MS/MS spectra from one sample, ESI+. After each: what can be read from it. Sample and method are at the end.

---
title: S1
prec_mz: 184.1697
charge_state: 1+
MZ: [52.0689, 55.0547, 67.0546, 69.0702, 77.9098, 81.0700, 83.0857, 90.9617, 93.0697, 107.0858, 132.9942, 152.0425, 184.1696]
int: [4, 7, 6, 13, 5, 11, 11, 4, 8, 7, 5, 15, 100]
label: [null, "C4H7+ loss of C7H15NO", "C5H7+ loss of C6H15NO", "C5H9+ loss of C6H13NO", null, "C6H9+ loss of C5H13NO", "C6H11+ loss of C5H11NO", null, "C7H9+ loss of C4H13NO", "C8H11+ loss of C3H11NO", null, null, "precursor"]
Annotation: Composition C11H22NO+; not identified further. Confidence 1.00. tR 3.1 min.

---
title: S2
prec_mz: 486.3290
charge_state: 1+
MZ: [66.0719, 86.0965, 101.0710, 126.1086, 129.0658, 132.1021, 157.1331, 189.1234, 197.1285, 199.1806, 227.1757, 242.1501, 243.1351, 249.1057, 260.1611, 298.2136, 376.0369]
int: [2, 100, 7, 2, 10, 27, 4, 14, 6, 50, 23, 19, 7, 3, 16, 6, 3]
label: [null, "C5H12N+", "C4H9N2O+", null, "C5H9N2O2+", "C6H14NO2+", "C8H17N2O+", "C8H17N2O3+", "C10H17N2O2+", "C11H23N2O+", "C12H23N2O2+", "C11H20N3O3+", null, null, "C11H22N3O4+", null, null]
Annotation: C23H44N5O6+; most likely C23H43N5O6 as [M+H]+. No structure assigned. Confidence 0.84. tR 3.2 min.

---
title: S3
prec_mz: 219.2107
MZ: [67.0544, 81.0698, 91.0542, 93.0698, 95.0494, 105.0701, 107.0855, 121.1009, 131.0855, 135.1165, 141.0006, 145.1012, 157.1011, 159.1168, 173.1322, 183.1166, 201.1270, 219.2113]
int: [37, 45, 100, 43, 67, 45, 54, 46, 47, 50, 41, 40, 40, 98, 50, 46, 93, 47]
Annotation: Best ion formula, uncertain: C16H27+. tR 4.8 min.

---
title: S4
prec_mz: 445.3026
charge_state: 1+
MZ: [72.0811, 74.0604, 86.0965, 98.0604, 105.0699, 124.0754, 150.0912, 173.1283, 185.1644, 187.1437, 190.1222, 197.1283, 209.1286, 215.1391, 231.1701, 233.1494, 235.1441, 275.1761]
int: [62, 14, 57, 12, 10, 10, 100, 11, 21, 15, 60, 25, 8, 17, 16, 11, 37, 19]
label: ["C4H10N+", "C3H8NO+", "C5H12N+", "C5H8NO+", "C8H9+", "C7H10NO+", "C9H12NO+", "C8H17N2O2+", "C10H21N2O+", "C9H19N2O2+", "C12H16NO+", "C10H17N2O2+", "C11H17N2O2+", "C10H19N2O3+", "C11H23N2O3+", "C10H21N2O4+", "C13H19N2O2+", null]
Annotation: C21H41N4O6+; most likely C21H40N4O6 as [M+H]+. No structure assigned. A better scan would help confirm this. Confidence 0.88. tR 3.0 min.

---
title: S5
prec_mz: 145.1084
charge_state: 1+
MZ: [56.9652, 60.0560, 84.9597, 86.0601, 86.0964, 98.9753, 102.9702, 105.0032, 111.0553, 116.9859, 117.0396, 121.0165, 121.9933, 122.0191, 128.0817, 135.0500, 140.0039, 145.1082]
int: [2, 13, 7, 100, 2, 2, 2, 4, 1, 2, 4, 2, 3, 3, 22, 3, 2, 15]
label: [null, null, null, "C4H8NO+ loss of CH5N3", null, null, null, null, null, null, null, null, null, null, "C5H10N3O+ loss of NH3", null, null, "precursor"]
Annotation: Tentatively 4-guanidinobutanamide, NC(=O)CCCN=C(N)N (C5H12N4O, [M+H]+). This spectrum alone may not be enough to confirm it. Confidence 0.57. tR 0.3 min.
Candidates for C5H12N4O [M+H]+, with the chance of each: 4-guanidinobutanamide, NC(=O)CCCN=C(N)N 57%; not listed 43%

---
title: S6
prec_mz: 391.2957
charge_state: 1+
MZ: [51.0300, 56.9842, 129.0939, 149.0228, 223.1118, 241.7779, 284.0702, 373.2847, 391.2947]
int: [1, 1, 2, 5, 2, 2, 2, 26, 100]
label: [null, null, null, "C8H5O3+", null, null, null, "C23H37N2O2+ loss of H2O", "precursor"]
Annotation: Best ion formula, uncertain: C23H39N2O3+. Confidence 0.86. tR 5.2 min.

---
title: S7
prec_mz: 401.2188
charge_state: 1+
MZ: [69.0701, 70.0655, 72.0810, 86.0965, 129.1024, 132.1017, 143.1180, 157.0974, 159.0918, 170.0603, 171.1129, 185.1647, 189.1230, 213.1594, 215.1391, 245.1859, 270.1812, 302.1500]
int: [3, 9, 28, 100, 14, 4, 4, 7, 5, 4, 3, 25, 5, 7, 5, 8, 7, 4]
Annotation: Fragments with one fitting formula: 157.0974 C7H13N2O2+, 129.1024 C6H13N2O+, 86.0965 C5H12N+, 72.0810 C4H10N+, 70.0655 C4H8N+. Often a marker: 86.0965 (leucine or isoleucine immonium); isomers are possible. Ranked ion formulas (unconfirmed): C21H29N4O4+ (97% of fragment height). tR 3.0 min.

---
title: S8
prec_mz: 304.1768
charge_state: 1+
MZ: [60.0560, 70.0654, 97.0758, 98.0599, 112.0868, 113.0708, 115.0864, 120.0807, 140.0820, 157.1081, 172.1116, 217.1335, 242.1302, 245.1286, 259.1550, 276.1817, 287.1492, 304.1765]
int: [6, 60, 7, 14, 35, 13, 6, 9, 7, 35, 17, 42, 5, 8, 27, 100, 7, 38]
label: [null, "C4H8N+", "C5H9N2+", "C5H8NO+", "C5H10N3+ loss of C10H12N2O2", "C5H9N2O+ loss of C10H13N3O", "C5H11N2O+ loss of C10H11N3O", "C8H10N+ loss of C7H12N4O2", "C6H10N3O+ loss of C9H12N2O", "C6H13N4O+ loss of C9H9NO", "C12H14N+ loss of C3H8N4O2", "C13H17N2O+ loss of C2H5N3O", null, "C14H17N2O2+ loss of CH5N3", "C14H19N4O+ loss of CH3NO", "C14H22N5O+ loss of CO", "C15H19N4O2+ loss of NH3", "precursor"]
Annotation: [M+H]+ of C15H21N5O2; a weak lead is N=C(N)NCCCC1NC(=O)C(Cc2ccccc2)NC1=O or something close to it. Confidence 0.52. tR 2.5 min.
Candidates for C15H21N5O2 [M+H]+, with the chance of each: N=C(N)NCCCC1NC(=O)C(Cc2ccccc2)NC1=O 37%; not listed 63%

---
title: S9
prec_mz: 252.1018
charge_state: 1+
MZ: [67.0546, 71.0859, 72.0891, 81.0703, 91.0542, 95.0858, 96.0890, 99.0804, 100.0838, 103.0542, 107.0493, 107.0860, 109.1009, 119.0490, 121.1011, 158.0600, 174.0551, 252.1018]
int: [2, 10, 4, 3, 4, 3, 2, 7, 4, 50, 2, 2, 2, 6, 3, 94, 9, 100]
label: [null, null, null, null, "C7H7+ loss of C9H7NO2", null, null, null, null, "C8H7+ loss of C8H7NO2", null, null, null, "C8H7O+ loss of C8H7NO", null, "C10H8NO+ loss of C6H6O", "C10H8NO2+ loss of C6H6", "precursor"]
Annotation: C16H14NO2+; most likely C16H13NO2 as [M+H]+. No structure assigned. Confidence 0.82. tR 4.9 min.

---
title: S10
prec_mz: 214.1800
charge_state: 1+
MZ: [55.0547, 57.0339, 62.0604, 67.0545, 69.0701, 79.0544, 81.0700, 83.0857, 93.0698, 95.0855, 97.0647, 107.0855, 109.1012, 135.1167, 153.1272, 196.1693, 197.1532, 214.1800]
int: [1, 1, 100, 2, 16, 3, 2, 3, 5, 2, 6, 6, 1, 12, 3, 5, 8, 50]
label: [null, null, "C2H8NO+ loss of C10H16O", null, "C5H9+ loss of C7H15NO2", null, null, null, "C7H9+ loss of C5H15NO2", null, "C6H9O+ loss of C6H15NO", "C8H11+ loss of C4H13NO2", null, "C10H15+ loss of C2H9NO2", null, "C12H22NO+ loss of H2O", "C12H21O2+ loss of NH3", "precursor"]
Annotation: Composition C12H24NO2+; not identified further. Confidence 1.00. tR 4.5 min.

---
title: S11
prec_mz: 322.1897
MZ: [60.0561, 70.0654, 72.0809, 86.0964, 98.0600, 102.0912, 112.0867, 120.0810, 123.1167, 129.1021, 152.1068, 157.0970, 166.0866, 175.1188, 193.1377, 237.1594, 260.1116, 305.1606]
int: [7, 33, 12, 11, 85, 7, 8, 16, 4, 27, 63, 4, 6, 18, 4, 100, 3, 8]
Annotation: Fragments with one fitting formula: 152.1068 C9H14NO+, 129.1021 C6H13N2O+, 120.0810 C8H10N+, 112.0867 C5H10N3+, 102.0912 C5H12NO+, 98.0600 C5H8NO+, 86.0964 C5H12N+, 72.0809 C4H10N+, 70.0654 C4H8N+. Often a marker: 120.0810 (phenylalanine immonium), 70.0654 (proline immonium); isomers are possible. Ranked ion formulas (unconfirmed): C14H29ClN3O3+ (80% of fragment height). tR 2.5 min.

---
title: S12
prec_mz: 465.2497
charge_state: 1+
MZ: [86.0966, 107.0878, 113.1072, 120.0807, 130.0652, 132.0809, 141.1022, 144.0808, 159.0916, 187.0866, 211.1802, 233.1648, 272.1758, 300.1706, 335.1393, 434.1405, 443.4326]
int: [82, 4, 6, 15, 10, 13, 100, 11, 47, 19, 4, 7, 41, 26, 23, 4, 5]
label: ["C5H12N+", null, "C6H13N2+", "C8H10N+", "C9H8N+", "C9H10N+", "C7H13N2O+", "C10H10N+", "C10H11N2+", "C11H11N2O+", "C12H23N2O+", "C14H21N2O+", "C16H22N3O+ loss of C10H11NO3", "C17H22N3O2+ loss of C9H11NO2", "C20H19N2O3+ loss of C6H14N2O", null, null]
Annotation: [M+H]+ of C26H32N4O4; a weak lead is CCC(C)C(N)C(=O)NC(Cc1c[nH]c2ccccc12)C(=O)NC(Cc1ccccc1)C(=O)O or something close to it. Class: Polypeptides. Confidence 0.53. tR 3.7 min.
Candidates for C26H32N4O4 [M+H]+, with the chance of each: CCC(C)C(N)C(=O)NC(Cc1c[nH]c2ccccc12)C(=O)NC(Cc1ccccc1)C(=O)O 53%; CC(C)CC(N)C(=O)NC(Cc1c[nH]c2ccccc12)C(=O)NC(Cc1ccccc1)C(=O)O 4%; not listed 43%

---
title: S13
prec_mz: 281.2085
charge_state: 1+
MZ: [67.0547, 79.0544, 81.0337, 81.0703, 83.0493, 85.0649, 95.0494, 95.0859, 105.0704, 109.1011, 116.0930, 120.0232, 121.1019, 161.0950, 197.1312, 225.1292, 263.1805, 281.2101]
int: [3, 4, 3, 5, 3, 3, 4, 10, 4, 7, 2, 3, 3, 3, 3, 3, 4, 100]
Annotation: Fragments with one fitting formula: 85.0649 C5H9O+, 81.0703 C6H9+, 81.0337 C5H5O+, 79.0544 C6H7+, 67.0547 C5H7+. tR 4.7 min.

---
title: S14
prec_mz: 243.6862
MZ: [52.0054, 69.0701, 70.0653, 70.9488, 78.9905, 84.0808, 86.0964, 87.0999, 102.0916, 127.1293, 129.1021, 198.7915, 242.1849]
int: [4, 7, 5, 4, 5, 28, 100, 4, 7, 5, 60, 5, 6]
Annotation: Unassigned. tR 2.9 min.

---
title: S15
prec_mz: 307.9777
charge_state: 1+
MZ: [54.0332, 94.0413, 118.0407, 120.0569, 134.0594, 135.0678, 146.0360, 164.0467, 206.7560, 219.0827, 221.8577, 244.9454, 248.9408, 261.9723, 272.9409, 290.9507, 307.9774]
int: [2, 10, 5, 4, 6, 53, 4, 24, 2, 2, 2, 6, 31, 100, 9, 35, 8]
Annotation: Reads as metal adduct ion. Confidence 0.51. tR 0.8 min.

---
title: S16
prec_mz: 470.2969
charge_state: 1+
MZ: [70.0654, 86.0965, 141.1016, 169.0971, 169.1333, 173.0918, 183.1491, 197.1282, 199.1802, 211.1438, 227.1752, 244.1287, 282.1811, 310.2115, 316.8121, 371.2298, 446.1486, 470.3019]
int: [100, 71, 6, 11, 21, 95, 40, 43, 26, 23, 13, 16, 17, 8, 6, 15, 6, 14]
label: ["C4H8N+", "C5H12N+", "C7H13N2O+", "C8H13N2O2+", "C9H17N2O+", "C7H13N2O3+", "C10H19N2O+", "C10H17N2O2+", "C11H23N2O+", "C11H19N2O2+", "C12H23N2O2+", "C10H18N3O4+", "C14H24N3O3+ loss of C8H16N2O3", "C16H28N3O3+ loss of C6H12N2O3", null, null, null, "precursor"]
Annotation: C22H40N5O6+; most likely C22H39N5O6 as [M+H]+. No structure assigned. Class: Polypeptides. A better scan would help confirm this. Confidence 0.88. tR 2.3 min.
Candidates for C22H39N5O6 [M+H]+, with the chance of each: CCC(C)C(NC(=O)C(N)CC(C)C)C(=O)N1CCCC1C(=O)NC(CCC(N)=O)C(=O)O (in silico) 6%; CCC(C)C(N)C(=O)NC(C(=O)N1CCCC1C(=O)NC(CCC(N)=O)C(=O)O)C(C)CC (in silico) 4%; not listed 90%

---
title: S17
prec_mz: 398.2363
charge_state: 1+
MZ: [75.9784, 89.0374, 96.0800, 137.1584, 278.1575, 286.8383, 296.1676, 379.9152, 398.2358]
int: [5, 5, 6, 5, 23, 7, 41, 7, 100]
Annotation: Ranked ion formulas (unconfirmed): C21H36NO4S+ (43% of fragment height). tR 3.6 min.

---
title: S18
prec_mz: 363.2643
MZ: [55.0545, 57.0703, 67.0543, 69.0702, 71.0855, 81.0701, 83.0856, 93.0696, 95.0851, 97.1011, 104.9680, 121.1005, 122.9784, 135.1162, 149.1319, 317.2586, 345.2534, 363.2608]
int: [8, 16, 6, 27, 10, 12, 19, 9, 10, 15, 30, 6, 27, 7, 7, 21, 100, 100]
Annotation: Neutral losses: H2O to 345.2534, CH2O2 to 317.2586. Fragments with one fitting formula: 97.1011 C7H13+, 95.0851 C7H11+, 93.0696 C7H9+, 83.0856 C6H11+, 81.0701 C6H9+, 71.0855 C5H11+, 69.0702 C5H9+, 67.0543 C5H7+, 57.0703 C4H9+, 55.0545 C4H7+. tR 4.7 min.

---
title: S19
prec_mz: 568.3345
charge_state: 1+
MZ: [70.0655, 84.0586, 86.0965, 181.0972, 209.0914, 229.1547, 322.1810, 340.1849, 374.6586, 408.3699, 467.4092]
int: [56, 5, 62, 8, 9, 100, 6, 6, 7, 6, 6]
label: ["C4H8N+", null, "C5H12N+", "C9H13N2O2+", "C10H13N2O3+", "C11H21N2O3+", null, null, null, null, null]
Annotation: [M+H]+ of C27H45N5O8; a weak lead is CCC(C)C(NC(=O)C1CCCN1C(=O)C(N)CCC(=O)O)C(=O)N1CCCC1C(=O)NC(CC(C)C)C(=O)O or something close to it. Confidence 0.51. tR 3.1 min.

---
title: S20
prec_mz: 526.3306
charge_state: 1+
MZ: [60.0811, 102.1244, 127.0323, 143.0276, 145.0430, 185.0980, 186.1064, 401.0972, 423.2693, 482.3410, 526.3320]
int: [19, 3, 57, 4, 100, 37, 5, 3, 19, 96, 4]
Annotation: Neutral losses: CO2 to 482.3410. Fragments with one fitting formula: 60.0811 C3H10N+. Ranked ion formulas (unconfirmed): C27H48N3O5S+ (93% of fragment height). tR 4.6 min.

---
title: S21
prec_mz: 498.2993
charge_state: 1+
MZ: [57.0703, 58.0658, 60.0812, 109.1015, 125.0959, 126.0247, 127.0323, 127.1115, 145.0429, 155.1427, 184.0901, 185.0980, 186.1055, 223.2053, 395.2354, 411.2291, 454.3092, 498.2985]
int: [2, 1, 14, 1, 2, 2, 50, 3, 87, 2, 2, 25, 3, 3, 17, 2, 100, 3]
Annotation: Neutral losses: CO2 to 454.3092. Fragments with one fitting formula: 60.0812 C3H10N+. Ranked ion formulas (unconfirmed): C25H44N3O5S+ (92% of fragment height). tR 4.2 min.

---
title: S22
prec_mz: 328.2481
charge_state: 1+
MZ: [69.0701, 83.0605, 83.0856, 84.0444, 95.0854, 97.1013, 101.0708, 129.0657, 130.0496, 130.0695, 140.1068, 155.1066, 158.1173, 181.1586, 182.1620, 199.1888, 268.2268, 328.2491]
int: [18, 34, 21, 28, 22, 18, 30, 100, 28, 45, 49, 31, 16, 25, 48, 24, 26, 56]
label: ["C5H9+", null, "C6H11+", "C4H6NO+", "C7H11+", "C7H13+", null, null, "C5H8NO3+ loss of C13H26O", null, "C8H14NO+ loss of C10H20O3", "C9H15O2+ loss of C9H19NO2", "C8H16NO2+ loss of C10H18O2", "C12H21O+ loss of C6H13NO3", null, null, "C16H30NO2+ loss of C2H4O2", "precursor"]
Annotation: Best ion formula, uncertain: C18H34NO4+. Confidence 0.66. tR 5.3 min.
Candidates for C18H33NO4 [M+H]+, with the chance of each: 10-nitrooleic acid, CCCCCCCCC(=CCCCCCCCC(=O)O)[N+](=O)[O-] 28%; 9-nitrooctadecenoic acid, CCCCCCCCC=C(CCCCCCCC(=O)O)[N+](=O)[O-] 10%; not listed 62%

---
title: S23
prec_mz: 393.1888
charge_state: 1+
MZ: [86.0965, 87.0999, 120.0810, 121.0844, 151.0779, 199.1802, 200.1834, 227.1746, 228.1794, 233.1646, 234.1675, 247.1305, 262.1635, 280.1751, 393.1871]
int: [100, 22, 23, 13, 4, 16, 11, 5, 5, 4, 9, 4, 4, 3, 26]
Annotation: Fragments with one fitting formula: 120.0810 C8H10N+, 86.0965 C5H12N+. Often a marker: 120.0810 (phenylalanine immonium), 86.0965 (leucine or isoleucine immonium); isomers are possible. tR 3.4 min.

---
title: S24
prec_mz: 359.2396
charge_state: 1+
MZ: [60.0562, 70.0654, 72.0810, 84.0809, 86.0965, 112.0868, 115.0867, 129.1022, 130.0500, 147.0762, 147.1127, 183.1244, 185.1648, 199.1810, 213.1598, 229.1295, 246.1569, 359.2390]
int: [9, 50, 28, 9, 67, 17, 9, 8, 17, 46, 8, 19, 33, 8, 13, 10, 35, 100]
label: [null, "C4H8N+", "C4H10N+", "C5H10N+", "C5H12N+", "C5H10N3+", "C5H11N2O+", "C6H13N2O+", "C5H8NO3+", "C5H11N2O3+", "C6H15N2O2+", "C8H15N4O+ loss of C7H16N2O3", "C10H21N2O+ loss of C5H10N4O3", "C11H23N2O+ loss of C4H8N4O3", "C11H21N2O2+ loss of C4H10N4O2", "C9H17N4O3+ loss of C6H14N2O", null, "precursor"]
Annotation: [M+H]+ of C15H30N6O4; a weak lead is Arg-Ala-Ile, CCC(C)C(NC(=O)C(C)NC(=O)C(N)CCCN=C(N)N)C(=O)O or something close to it. Confidence 0.51. tR 0.5 min.
Candidates for C15H30N6O4 [M+H]+, with the chance of each: Arg-Ala-Ile, CCC(C)C(NC(=O)C(C)NC(=O)C(N)CCCN=C(N)N)C(=O)O 27%; Arg-Ala-Leu, CC(C)CC(NC(=O)C(C)NC(=O)C(N)CCCN=C(N)N)C(=O)O 4%; not listed 69%

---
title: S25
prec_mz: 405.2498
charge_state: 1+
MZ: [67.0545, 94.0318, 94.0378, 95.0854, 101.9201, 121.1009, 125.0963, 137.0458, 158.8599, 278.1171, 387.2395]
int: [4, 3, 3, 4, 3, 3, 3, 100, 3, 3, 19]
label: ["C5H7+", null, null, null, null, null, null, "C5H5N4O+", null, null, "C21H31N4O3+ loss of H2O"]
Annotation: C21H33N4O4+; most likely C21H32N4O4 as [M+H]+. No structure assigned. Confidence 0.80. tR 4.7 min.
Candidates for C21H32N4O4 [M+H]+, with the chance of each: O=C(O)CCCCCCCCCCCCCCC(=O)n1cnc2c(=O)[nH]cnc21 (in silico) 7%; CCCCCCC(C(=O)CCCCCCCC(=O)O)n1cnc2c(=O)[nH]cnc21 (in silico) 3%; not listed 90%

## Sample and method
Source given for the study: environmental samples
Mass spectrometer: Q Exactive
Sample: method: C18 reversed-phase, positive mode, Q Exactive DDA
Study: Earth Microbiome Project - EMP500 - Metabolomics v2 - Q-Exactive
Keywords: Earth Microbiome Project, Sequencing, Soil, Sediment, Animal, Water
